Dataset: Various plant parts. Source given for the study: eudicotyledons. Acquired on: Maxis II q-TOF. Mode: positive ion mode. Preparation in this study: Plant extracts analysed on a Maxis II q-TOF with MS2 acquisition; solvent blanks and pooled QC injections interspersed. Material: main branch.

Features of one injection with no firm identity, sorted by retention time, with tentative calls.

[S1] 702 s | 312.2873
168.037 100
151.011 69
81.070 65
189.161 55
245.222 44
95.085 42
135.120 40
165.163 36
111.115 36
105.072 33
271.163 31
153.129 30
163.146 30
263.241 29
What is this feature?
Best ion formula, uncertain: C19H38NO2+. A better scan would help confirm this. Much of the strong signal is not assigned to this ion.

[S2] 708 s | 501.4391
465.371 100
425.378 87 C30H49O+ loss of C2H8N2O
191.180 45 C14H23+
466.374 38
426.379 26
443.387 21 C30H51O2+ loss of C2H6N2
423.359 18 C30H47O+ loss of C2H10N2O
217.197 13 C16H25+
247.209 11
95.087 10 C7H11+
109.102 10 C8H13+
287.237 8 C20H31O+
241.103 7
203.178 7 C15H23+
What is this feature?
Best ion formula, uncertain: C32H57N2O2+. This ion alone may not settle the call. Confidence 0.85.

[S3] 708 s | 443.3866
425.377 100 C30H49O+ loss of H2O
443.388 76 C30H51O2+ precursor
109.101 37 C8H13+
193.158 34 C13H21O+
175.147 31 C13H19+
301.250 30 C21H33O+
191.179 30 C14H23+
149.132 29 C11H17+
191.143 29 C13H19O+
95.087 29 C7H11+
163.147 28 C12H19+
137.133 28 C10H17+
426.383 24
123.117 21 C9H15+
Best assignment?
Ion formula C30H51O2+; adduct and structure open. A better scan would help confirm this. Confidence 0.98.

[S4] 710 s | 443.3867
443.387 100 C30H51O2+ precursor
425.377 88 C30H49O+ loss of H2O
109.101 50 C8H13+
191.142 49 C13H19O+
175.147 46 C13H19+
163.147 46 C12H19+
137.133 45 C10H17+
193.157 45 C13H21O+
301.250 41 C21H33O+
123.117 38 C9H15+
95.086 37 C7H11+
149.132 34 C11H17+
426.379 32
173.131 27 C13H17+
What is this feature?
Ion formula C30H51O2+; adduct and structure open. A better scan would help confirm this. Confidence 0.98.

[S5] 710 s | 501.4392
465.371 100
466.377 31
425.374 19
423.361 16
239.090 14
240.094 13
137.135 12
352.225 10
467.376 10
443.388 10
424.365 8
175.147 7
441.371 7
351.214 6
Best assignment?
Best ion formula, uncertain: C32H57N2O2+. This ion alone may not settle the call.

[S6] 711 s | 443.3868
443.386 100 C30H51O2+ precursor
425.375 69 C30H49O+ loss of H2O
193.158 52 C13H21O+
191.142 47 C13H19O+
175.148 40 C13H19+
123.116 37 C9H15+
109.102 37 C8H13+
137.130 36
301.249 33 C21H33O+
163.147 33 C12H19+
95.086 30 C7H11+
426.379 28
149.132 28 C11H17+
151.147 26 C11H19+
Best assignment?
Likely formula C30H50O2 ([M+H]+, ion C30H51O2+). A better scan would help confirm this. Confidence 0.87.

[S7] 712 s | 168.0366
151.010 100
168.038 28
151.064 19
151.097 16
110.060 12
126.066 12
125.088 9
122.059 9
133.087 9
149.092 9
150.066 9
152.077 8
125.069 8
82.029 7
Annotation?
Neutral losses: NH3 to 151.010. Formula: undetermined. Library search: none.

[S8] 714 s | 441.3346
165.090 100 C10H13O2+
423.323 74 C29H43O2+ loss of H2O
149.132 27 C11H17+
424.328 26
231.136 26 C15H19O2+
205.121 24 C13H17O2+
81.072 23
137.133 21 C10H17+
205.193 19 C15H25+
341.248 15 C23H33O2+
109.102 14 C8H13+
273.182 12 C18H25O2+
123.116 12 C9H15+
166.094 11
Identity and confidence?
[M+H]+ of C29H44O3; a weak lead is Vatiquinone, CC(C)=CCCC(C)=CCCC(C)=CCCC(C)(O)CCC1=C(C)C(=O)C(C)=C(C)C1=O or something close to it. Class: Prenol lipids. Confidence 0.51.
Possible structures for C29H44O3 [M+H]+ (probability): Vatiquinone, CC(C)=CCCC(C)=CCCC(C)=CCCC(C)(O)CCC1=C(C)C(=O)C(C)=C(C)C1=O: 0.33 | CC(C)=CCCC(C)=CCCC(C)=CCCC1(C)CCc2c(CO)c(O)c(C)c(C)c2O1: 0.05 | 13'-hydroxy-alpha-tocotrienol, CC(=CCCC(C)=CCCC(C)=CCCC1(C)CCc2c(C)c(O)c(C)c(C)c2O1)CO: 0.05 | CCC(C)=CCCC(C)=CCCC(C)=CCC(C)(O)CCC1=C(C)C(=O)C(C)=C(C)C1=O: 0.03 | other: 0.54

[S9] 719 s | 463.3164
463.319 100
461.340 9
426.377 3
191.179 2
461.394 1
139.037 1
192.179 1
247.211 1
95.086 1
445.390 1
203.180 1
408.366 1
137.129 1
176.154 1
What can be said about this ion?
Ion formula C29H44NaO3+; adduct and structure open. This ion alone may not settle the call.

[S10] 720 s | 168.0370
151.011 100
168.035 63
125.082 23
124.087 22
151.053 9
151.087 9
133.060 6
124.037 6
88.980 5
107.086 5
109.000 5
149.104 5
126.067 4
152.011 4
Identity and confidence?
Neutral losses: NH3 to 151.011. Ranked ion formulas (unconfirmed): C4H7N3NaO3+ 0.12. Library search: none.

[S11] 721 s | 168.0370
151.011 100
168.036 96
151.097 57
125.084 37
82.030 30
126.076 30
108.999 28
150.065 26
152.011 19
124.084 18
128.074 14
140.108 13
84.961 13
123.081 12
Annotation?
Neutral losses: NH3 to 151.011. Formula: undetermined. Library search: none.

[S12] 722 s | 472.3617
283.189 100 C16H27O4+
153.054 85 C8H9O3+
171.064 71 C8H11O4+
284.192 17
455.334 11 C26H47O6+ loss of NH3
154.057 9
172.069 7
325.200 5
395.314 4
456.337 4
343.207 4
285.196 3
269.138 2
195.064 2
Identity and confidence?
Best ion formula, uncertain: C26H50NO6+. A better scan would help confirm this. Confidence 0.72.

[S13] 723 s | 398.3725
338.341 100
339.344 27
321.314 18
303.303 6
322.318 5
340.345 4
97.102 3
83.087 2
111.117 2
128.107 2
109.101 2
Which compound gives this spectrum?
Ranked ion formulas (unconfirmed): C23H48N3O2+ 0.24. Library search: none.

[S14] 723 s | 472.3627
283.189 100 C16H27O4+
153.054 89 C8H9O3+
171.064 77 C8H11O4+
284.192 21
455.336 12 C26H47O6+ loss of NH3
154.058 9
172.068 8
395.314 5 C24H43O4+ loss of C2H7NO2
325.200 4
456.338 3
343.210 3
285.197 2
What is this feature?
Likely formula C26H46O6 ([M+NH4]+, ion C26H50NO6+). Confidence 0.73.

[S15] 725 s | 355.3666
338.341 100 C22H44NO+ loss of NH3
339.344 24
321.314 21
303.303 10
97.102 5 C7H13+
322.316 5
111.117 4 C8H15+
83.087 4
135.116 3
114.091 3
149.132 3
142.122 3
95.087 3
128.107 3
Which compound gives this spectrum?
Tentatively the lipid FA 22:1 amide (C22H43NO, [M+NH4]+). This ion alone may not settle the call. Confidence 0.56.

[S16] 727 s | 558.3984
197.080 100 C10H13O4+
257.099 34 C12H17O6+
236.126 27 C13H18NO3+
237.129 17 C17H17O+
179.070 13 C10H11O3+
198.084 11
369.225 11 C20H33O6+
254.140 9 C13H20NO4+
215.090 8 C10H15O5+
151.075 6 C9H11O2+
239.090 6 C12H15O5+
255.140 6
367.265 6 C18H39O7+
258.104 4
What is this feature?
Best ion formula, uncertain: C30H56NO8+. Confidence 0.68.

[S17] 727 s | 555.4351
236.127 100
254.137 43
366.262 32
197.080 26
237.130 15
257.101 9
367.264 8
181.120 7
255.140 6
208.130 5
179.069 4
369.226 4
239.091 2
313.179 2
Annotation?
Ranked ion formulas (unconfirmed): C31H59N2O6+ 0.24. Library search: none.

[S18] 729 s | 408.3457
167.070 100 C9H11O3+
149.059 34 C9H9O2+
335.257 25 C21H35O3+ loss of C4H11N
107.050 16 C7H7O+
168.073 10
223.132 9 C13H19O3+
336.260 5
279.194 5 C17H27O3+
150.062 5
113.132 5 C8H17+
185.081 3
71.088 3
Which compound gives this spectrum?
[M+NH4]+ of C25H42O3; probably Octyl-3,5-di-tert-butyl-4-hydroxyhydrocinnamate, CCCCCCCCOC(=O)CCc1cc(C(C)(C)C)c(O)c(C(C)(C)C)c1 or a near isomer. Confidence 0.80.
Possible structures for C25H42O3 [M+NH4]+ (probability): Octyl-3,5-di-tert-butyl-4-hydroxyhydrocinnamate, CCCCCCCCOC(=O)CCc1cc(C(C)(C)C)c(O)c(C(C)(C)C)c1: 0.31 | 2-ethylhexyl 3-(3,5-ditert-butyl-4-hydroxyphenyl)propanoate, CCCCC(CC)COC(=O)CCc1cc(C(C)(C)C)c(O)c(C(C)(C)C)c1: 0.09 | CC(C)CCCCCOC(=O)CCc1cc(C(C)(C)C)c(O)c(C(C)(C)C)c1: 0.03 | other: 0.57

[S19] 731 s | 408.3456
167.070 100 C9H11O3+
149.059 30 C9H9O2+
335.257 29 C21H35O3+ loss of C4H11N
107.049 14 C7H7O+
223.131 12 C13H19O3+
168.072 10
279.193 6 C17H27O3+
336.259 6
113.132 4 C8H17+
150.062 4
185.080 2
391.321 2
What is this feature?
[M+NH4]+ of C25H42O3; probably Octyl-3,5-di-tert-butyl-4-hydroxyhydrocinnamate, CCCCCCCCOC(=O)CCc1cc(C(C)(C)C)c(O)c(C(C)(C)C)c1 or a near isomer. Confidence 0.80.
Possible structures for C25H42O3 [M+NH4]+ (probability): Octyl-3,5-di-tert-butyl-4-hydroxyhydrocinnamate, CCCCCCCCOC(=O)CCc1cc(C(C)(C)C)c(O)c(C(C)(C)C)c1: 0.31 | 2-ethylhexyl 3-(3,5-ditert-butyl-4-hydroxyphenyl)propanoate, CCCCC(CC)COC(=O)CCc1cc(C(C)(C)C)c(O)c(C(C)(C)C)c1: 0.09 | CC(C)CCCCCOC(=O)CCc1cc(C(C)(C)C)c(O)c(C(C)(C)C)c1: 0.03 | other: 0.57

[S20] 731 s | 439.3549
421.346 100 C30H45O+ loss of H2O
439.357 87 C30H47O2+ precursor
422.348 35
193.158 33 C13H21O+
191.142 30 C13H19O+
175.148 27 C13H19+
163.148 24 C12H19+
121.101 24 C9H13+
173.132 24 C13H17+
137.096 22 C9H13O+
109.101 21 C8H13+
151.110 21 C10H15O+
159.116 21 C12H15+
423.358 21
Which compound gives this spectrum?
Best ion formula, uncertain: C30H47O2+. Confidence 0.77.

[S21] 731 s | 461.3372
461.339 100 C30H46NaO2+ precursor
425.371 3
135.117 3 C10H15+
442.374 2
445.361 2
177.162 2
443.389 2
95.087 2 C7H11+
203.175 2
424.363 2
109.101 2 C8H13+
147.117 1 C11H15+
205.196 1 C15H25+
191.181 1 C14H23+
Identity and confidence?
Best ion formula, uncertain: C30H46NaO2+. This ion alone may not settle the call. Confidence 0.88.

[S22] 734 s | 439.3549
421.347 100 C30H45O+ loss of H2O
191.141 68 C13H19O+
231.210 65 C17H27+
422.346 33
209.153 25 C13H21O2+
121.102 19 C9H13+
163.148 19 C12H19+
439.356 18 C30H47O2+ precursor
423.357 18
283.238 11
175.149 11 C13H19+
192.146 11
232.214 10
133.103 10
Best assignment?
Best ion formula, uncertain: C30H47O2+. Confidence 0.83.

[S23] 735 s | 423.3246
165.091 100 C10H13O2+
231.138 28 C15H19O2+
205.121 28 C13H17O2+
149.132 23 C11H17+
423.326 23 C29H43O2+ precursor
81.071 22 C6H9+
137.132 19 C10H17+
166.093 16
95.086 16 C7H11+
121.103 15 C9H13+
421.345 12
203.182 11
273.183 11 C18H25O2+
205.195 10 C15H25+
Annotation?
Best ion formula, uncertain: C29H43O2+. Class: Prenol lipids. Confidence 0.90.
Possible structures (probability): Vatiquinone, CC(C)=CCCC(C)=CCCC(C)=CCCC(C)(O)CCC1=C(C)C(=O)C(C)=C(C)C1=O as [M+H-H2O]+: 0.25 | CC(C)=CCCC(C)=CC=CC(C)=CCCC1(C)CCc2c(C)c(O)c(C)c(C)c2O1 as [M+H]+: 0.17 | other: 0.58

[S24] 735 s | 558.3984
197.080 100 C10H13O4+
369.227 22 C20H33O6+
257.101 22 C12H17O6+
239.090 22 C12H15O5+
309.205 15 C18H29O4+
198.083 12
199.096 11 C10H15O4+
236.127 11 C13H18NO3+
237.131 8 C10H21O6+
370.230 6
179.071 4 C10H11O3+
481.353 4 C28H49O6+ loss of C2H7NO2
254.136 4
240.095 4
What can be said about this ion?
Best ion formula, uncertain: C30H56NO8+. Confidence 0.68.

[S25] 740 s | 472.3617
171.065 100 C8H11O4+
153.054 22 C8H9O3+
283.190 19 C16H27O4+
172.068 11
395.315 9 C24H43O4+ loss of C2H7NO2
189.074 5 C8H13O5+
284.193 3
396.319 3
125.060 3
173.074 2
154.057 2
155.070 2
285.204 2
Which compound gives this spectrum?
Best ion formula, uncertain: C26H50NO6+. Confidence 0.69.

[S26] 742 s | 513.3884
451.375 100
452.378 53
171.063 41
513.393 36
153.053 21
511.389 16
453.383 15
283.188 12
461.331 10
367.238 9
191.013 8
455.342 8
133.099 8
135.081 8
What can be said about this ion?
Formula: undetermined. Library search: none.

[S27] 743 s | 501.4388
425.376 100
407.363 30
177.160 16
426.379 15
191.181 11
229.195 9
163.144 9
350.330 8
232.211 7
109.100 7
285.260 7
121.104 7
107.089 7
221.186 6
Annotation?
Ranked ion formulas (unconfirmed): C32H57N2O2+ 0.22. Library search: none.

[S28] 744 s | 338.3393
338.339 100 C22H44NO+ precursor
321.312 27 C22H41O+ loss of NH3
303.306 20 C22H39+ loss of H2O + NH3
97.102 15 C7H13+
114.091 11 C6H12NO+
111.117 11 C8H15+
83.088 9
163.147 7 C12H19+
111.081 7 C7H11O+
128.107 7 C7H14NO+
212.199 7 C13H26NO+
123.118 6 C9H15+
125.096 6 C8H13O+
177.160 6
Which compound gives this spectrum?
Tentatively the lipid FA 22:1 amide (C22H43NO, [M+H]+). Confidence 0.57.

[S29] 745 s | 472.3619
171.065 100 C8H11O4+
153.054 22 C8H9O3+
283.189 21 C16H27O4+
172.068 10
395.315 9 C24H43O4+ loss of C2H7NO2
189.074 4
284.192 4
125.059 3
213.075 2
135.043 2
Best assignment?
Best ion formula, uncertain: C26H50NO6+. Confidence 0.69.
